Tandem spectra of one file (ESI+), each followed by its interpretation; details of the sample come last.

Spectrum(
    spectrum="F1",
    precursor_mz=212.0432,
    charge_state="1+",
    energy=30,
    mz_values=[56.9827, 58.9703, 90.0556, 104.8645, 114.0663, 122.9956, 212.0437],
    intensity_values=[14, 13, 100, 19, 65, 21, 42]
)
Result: Precursor loses H3PO4 to 114.0663. Likely Phosphocreatine, CN(CC(=O)O)C(=N)NP(=O)(O)O (C4H10N3O5P, [M+H]+). Estimated probability 0.89. tR 43 s.
Chance of each structure for C4H10N3O5P [M+H]+: Phosphocreatine, CN(CC(=O)O)C(=N)NP(=O)(O)O (0.89); none of these (0.11)

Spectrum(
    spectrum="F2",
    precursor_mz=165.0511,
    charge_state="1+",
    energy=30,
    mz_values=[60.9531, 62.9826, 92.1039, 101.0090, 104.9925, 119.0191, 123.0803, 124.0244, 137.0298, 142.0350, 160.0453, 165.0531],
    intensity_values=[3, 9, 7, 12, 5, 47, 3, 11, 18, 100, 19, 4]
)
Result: Reads as magnesium adduct ion (MgC6H9N2O2+). Estimated probability 0.94. The spectrum may be mixed. tR 32 s.

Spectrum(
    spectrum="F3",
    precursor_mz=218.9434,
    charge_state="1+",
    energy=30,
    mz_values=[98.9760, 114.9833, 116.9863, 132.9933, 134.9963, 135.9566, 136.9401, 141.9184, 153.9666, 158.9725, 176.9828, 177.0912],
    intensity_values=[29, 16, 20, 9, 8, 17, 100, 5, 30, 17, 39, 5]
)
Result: Likely inorganic or metal-containing ion. Estimated probability 0.80. tR 32 s.

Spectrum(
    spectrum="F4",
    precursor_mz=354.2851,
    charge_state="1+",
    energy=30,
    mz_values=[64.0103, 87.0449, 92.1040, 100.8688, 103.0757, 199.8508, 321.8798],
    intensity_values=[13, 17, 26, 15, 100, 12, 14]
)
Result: Tentative composition C17H40NO6+. Likely class: Organooxygen compounds. A better scan would help confirm this. Estimated probability 0.69. tR 31 s.
Chance of each structure for C17H36O6 [M+NH4]+: CCCCCCOCCOCCOCCOCCOCCOC (0.14); none of these (0.86)

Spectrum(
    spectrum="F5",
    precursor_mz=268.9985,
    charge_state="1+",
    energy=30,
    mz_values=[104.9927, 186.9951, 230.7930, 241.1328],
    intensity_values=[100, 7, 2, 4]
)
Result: Reads as salt cluster ion (C6H9O6Na4+). Estimated probability 0.97. tR 37 s.

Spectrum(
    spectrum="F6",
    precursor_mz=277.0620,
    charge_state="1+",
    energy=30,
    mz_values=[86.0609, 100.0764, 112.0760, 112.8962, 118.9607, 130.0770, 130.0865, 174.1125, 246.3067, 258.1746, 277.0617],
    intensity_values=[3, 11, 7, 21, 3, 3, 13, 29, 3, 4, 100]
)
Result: Likely 4-(2-Hydroxyethyl)-1-piperazineethanesulfonic acid, O=S(=O)(O)CCN1CCN(CCO)CC1 (C8H18N2O4S, [M+K]+). Likely class: Diazinanes. This ion alone may not settle the call. Estimated probability 0.87. tR 33 s.

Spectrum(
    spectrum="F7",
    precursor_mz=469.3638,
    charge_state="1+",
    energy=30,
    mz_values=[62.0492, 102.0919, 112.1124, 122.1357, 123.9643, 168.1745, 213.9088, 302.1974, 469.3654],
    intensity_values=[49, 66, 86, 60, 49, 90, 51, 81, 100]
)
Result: Tentative composition C26H49N2O5+. A better scan would help confirm this. Estimated probability 0.73. tR 42 s.

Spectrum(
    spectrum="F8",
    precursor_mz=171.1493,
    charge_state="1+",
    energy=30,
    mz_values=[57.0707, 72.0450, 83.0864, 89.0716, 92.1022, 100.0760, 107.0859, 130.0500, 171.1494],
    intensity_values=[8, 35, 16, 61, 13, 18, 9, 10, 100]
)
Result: [M+H]+ of C9H18N2O; a weak lead is 3-Cyclohexyl-1,1-dimethylurea, CN(C)C(=O)NC1CCCCC1 or something close to it. Estimated probability 0.55. tR 34 s.
Chance of each structure for C9H18N2O [M+H]+: 3-Cyclohexyl-1,1-dimethylurea, CN(C)C(=O)NC1CCCCC1 (0.38); none of these (0.62)

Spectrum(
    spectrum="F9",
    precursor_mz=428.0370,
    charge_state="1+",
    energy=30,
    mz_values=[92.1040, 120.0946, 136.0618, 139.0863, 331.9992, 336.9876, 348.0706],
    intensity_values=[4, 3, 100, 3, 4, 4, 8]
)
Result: [M+H]+ of C10H15N5O10P2; best candidate, uncertain: Adenosine 5'-diphosphate, Nc1ncnc2c1ncn2C1OC(COP(=O)(O)OP(=O)(O)O)C(O)C1O. Estimated probability 0.50. tR 35 s.
Chance of each structure for C10H15N5O10P2 [M+H]+: Adenosine 5'-diphosphate, Nc1ncnc2c1ncn2C1OC(COP(=O)(O)OP(=O)(O)O)C(O)C1O (0.50); Adenosine 3',5'-diphosphate, Nc1ncnc2c1ncn2C1OC(COP(=O)(O)O)C(OP(=O)(O)O)C1O (0.05); Nc1ncnc2c1ncn2C1OC(COP(=O)(O)O)C(O)(P(=O)(O)O)C1O (0.03); none of these (0.42)

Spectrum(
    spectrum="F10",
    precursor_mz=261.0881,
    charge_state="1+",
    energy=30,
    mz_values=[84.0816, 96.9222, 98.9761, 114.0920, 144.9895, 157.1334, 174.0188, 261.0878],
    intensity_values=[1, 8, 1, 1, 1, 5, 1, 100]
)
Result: Tentative composition C8H18N2NaO4S+. tR 32 s.

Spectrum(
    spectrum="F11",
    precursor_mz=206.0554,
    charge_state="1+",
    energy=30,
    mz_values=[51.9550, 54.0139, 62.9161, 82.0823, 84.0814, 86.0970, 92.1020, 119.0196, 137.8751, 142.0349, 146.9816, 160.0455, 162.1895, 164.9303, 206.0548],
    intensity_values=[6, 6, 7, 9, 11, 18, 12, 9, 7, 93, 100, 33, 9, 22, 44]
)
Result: Precursor loses C3H9N to 146.9816. The ion is C5H14NNaO4P+. This ion alone may not settle the call. tR 31 s.

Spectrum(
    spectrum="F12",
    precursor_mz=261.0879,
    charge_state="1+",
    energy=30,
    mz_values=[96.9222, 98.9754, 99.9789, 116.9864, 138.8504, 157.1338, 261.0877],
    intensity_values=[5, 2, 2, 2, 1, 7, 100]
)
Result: Likely 4-(2-Hydroxyethyl)-1-piperazineethanesulfonic acid, O=S(=O)(O)CCN1CCN(CCO)CC1 (C8H18N2O4S, [M+Na]+). Likely class: Diazinanes. This ion alone may not settle the call. Estimated probability 0.77. tR 41 s.

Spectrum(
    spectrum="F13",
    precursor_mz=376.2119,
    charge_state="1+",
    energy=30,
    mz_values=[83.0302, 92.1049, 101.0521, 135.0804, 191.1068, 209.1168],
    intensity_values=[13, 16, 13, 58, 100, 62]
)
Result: Likely Bisphenol A (2,3-dihydroxypropyl) glycidyl ether, CC(C)(c1ccc(OCC(O)CO)cc1)c1ccc(OCC2CO2)cc1 (C21H26O5, [M+NH4]+). A better scan would help confirm this. Estimated probability 0.75. tR 36 s.
Chance of each structure: Bisphenol A (2,3-dihydroxypropyl) glycidyl ether, CC(C)(c1ccc(OCC(O)CO)cc1)c1ccc(OCC2CO2)cc1 as [M+NH4]+ (0.75); COC(O)COc1ccc(C(C)(C)c2ccc(OCC3CO3)cc2)cc1 as [M+NH4]+ (0.12); CC(C)(c1ccc(OCC(O)CN)cc1)c1ccc(OCC(O)CO)cc1 as [M+H]+ (0.03); none of these (0.10)

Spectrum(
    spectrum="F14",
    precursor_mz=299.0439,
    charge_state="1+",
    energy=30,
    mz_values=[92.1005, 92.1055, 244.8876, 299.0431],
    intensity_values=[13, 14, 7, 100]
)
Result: Tentative composition C8H17KN2NaO4S+. This ion alone may not settle the call. tR 42 s.

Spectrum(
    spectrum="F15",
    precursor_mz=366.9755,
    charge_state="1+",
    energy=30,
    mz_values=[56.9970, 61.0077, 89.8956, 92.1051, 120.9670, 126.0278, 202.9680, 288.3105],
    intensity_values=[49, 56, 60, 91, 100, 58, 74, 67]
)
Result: Reads as salt cluster ion (C6H12O10PNa4+). A better scan would help confirm this. Estimated probability 0.91. tR 42 s.

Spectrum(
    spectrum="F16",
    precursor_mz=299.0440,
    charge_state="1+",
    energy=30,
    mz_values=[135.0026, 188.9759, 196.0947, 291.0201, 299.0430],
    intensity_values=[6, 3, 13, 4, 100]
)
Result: Tentative composition C8H17KN2NaO4S+. This ion alone may not settle the call. Estimated probability 0.77. tR 32 s.

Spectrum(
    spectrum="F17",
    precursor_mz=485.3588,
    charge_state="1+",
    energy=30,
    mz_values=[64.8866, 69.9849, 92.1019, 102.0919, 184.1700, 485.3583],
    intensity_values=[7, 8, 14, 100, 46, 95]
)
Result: Tentative composition C26H49N2O6+. Estimated probability 0.61. tR 31 s.
Chance of each structure for C26H48N2O6 [M+H]+: CCON1C(C)(C)CC(OC(=O)CCC(=O)OC2CC(C)(C)N(OCC)C(C)(C)C2)CC1(C)C (0.28); CC(O)N1C(C)(C)CC(OC(=O)CCC(=O)OC2CC(C)(C)N(C(C)O)C(C)(C)C2)CC1(C)C (0.08); CC1(C)CC(OC(=O)CCC(=O)OC2CC(C)(C)N(CCO)C(C)(C)C2)CC(C)(C)N1CCO (0.07); CC1(C)CC(C(CC(=O)O)(C(=O)O)C2CC(C)(C)N(CCO)C(C)(C)C2)CC(C)(C)N1CCO (0.04); none of these (0.53)

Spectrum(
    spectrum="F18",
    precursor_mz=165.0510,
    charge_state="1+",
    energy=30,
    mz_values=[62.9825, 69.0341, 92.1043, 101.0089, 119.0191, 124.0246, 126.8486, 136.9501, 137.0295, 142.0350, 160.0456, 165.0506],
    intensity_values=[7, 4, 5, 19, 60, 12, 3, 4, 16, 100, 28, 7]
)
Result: Reads as magnesium adduct ion (MgC6H9N2O2+). Estimated probability 0.94. tR 41 s.

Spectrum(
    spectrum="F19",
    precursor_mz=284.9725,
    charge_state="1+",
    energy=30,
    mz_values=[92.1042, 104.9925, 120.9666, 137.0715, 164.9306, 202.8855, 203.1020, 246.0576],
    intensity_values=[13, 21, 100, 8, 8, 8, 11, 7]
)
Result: Reads as salt cluster ion (C4H9O8PNa3+). Estimated probability 0.95. tR 36 s.

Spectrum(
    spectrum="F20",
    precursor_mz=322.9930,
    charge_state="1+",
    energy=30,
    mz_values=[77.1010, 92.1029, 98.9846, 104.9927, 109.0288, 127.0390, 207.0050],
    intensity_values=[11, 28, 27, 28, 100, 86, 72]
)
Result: The ion is C6H13O11P2+. Likely class: Organooxygen compounds. Estimated probability 0.99. tR 34 s.
Chance of each structure: Fosfructose, O=P(O)(O)OCC1OC(O)(COP(=O)(O)O)C(O)C1O as [M+H-H2O]+ (0.30); 1,6-di-O-phosphono-fructose, O=C(COP(=O)(O)O)C(O)C(O)C(O)COP(=O)(O)O as [M+H-H2O]+ (0.06); Glucose-1,6-diphosphate, O=P(O)(O)OCC1OC(OP(=O)(O)O)C(O)C(O)C1O as [M+H-H2O]+ (0.04); O=P(O)(O)OCC1OC2(COP(=O)(O)O2)C(O)C1O as [M+H]+ (0.03); none of these (0.57)

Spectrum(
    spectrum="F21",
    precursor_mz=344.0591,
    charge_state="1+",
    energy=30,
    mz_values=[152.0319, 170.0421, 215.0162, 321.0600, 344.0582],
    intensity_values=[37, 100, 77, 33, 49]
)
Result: Precursor loses C5H7NO3 to 215.0162. Tentative composition C11H15NNaO10+. Likely class: Carboxylic acids and derivatives. Estimated probability 0.86. tR 31 s.
Chance of each structure for C11H15NO10 [M+Na]+: O=C(O)CCC(NC(=O)C(O)(CC(=O)O)CC(=O)O)C(=O)O (0.12); NC(CCC(=O)OC(C(=O)O)C(CC(=O)O)C(=O)O)C(=O)O (0.03); none of these (0.85)

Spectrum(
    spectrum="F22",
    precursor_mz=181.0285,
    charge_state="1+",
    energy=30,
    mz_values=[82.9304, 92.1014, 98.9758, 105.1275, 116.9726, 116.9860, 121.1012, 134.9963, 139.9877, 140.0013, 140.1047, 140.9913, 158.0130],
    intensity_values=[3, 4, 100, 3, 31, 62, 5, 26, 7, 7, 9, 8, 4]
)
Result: Likely inorganic or metal-containing ion. Estimated probability 0.80. tR 42 s.

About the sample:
Sample origin: Homo sapiens
MS platform: Thermo Q Exactive Orbitrap
Material: cultured CD34+-derived reticulocytes
Method: lipidomics, positive mode
Extract: MeOH:MeCN:H2O (5:3:2)
Data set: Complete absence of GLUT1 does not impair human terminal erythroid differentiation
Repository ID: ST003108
